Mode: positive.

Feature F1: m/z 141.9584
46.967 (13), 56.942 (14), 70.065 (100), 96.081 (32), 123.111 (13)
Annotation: No formula scored well. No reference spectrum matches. tR 0.0 min. Collision energy 50.

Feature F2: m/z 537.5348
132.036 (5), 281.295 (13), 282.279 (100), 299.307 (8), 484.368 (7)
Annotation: [M+H]+ of C34H68N2O2; a weak lead is N-[2-(hexadecanoylamino)ethyl]hexadecanamide, CCCCCCCCCCCCCCCC(=O)NCCNC(=O)CCCCCCCCCCCCCCC or something close to it. Confidence 0.51. tR 0.1 min. Collision energy 50.
Peak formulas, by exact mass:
281.295 C18H37N2+
282.279 C18H36NO+
Candidates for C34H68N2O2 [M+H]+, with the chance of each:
N-[2-(hexadecanoylamino)ethyl]hexadecanamide, CCCCCCCCCCCCCCCC(=O)NCCNC(=O)CCCCCCCCCCCCCCC, p=0.35
none of these, p=0.65

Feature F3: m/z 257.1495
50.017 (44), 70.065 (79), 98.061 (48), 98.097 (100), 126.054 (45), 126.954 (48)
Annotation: C12H21N2O4+; most likely C12H20N2O4 as [M+H]+. No structure assigned. Confidence 0.86. tR 0.1 min. Collision energy 50.
Peak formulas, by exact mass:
70.065 C4H8N+ (loss of C8H13NO4)
98.097 C6H12N+ (loss of C6H9NO4)
126.054 C6H8NO2+ (loss of C6H13NO2)

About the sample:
Mass spectrometer: Thermo Orbitrap Exploris 240
Run type: pooled QC
This injection: material: Bacterial cells
Data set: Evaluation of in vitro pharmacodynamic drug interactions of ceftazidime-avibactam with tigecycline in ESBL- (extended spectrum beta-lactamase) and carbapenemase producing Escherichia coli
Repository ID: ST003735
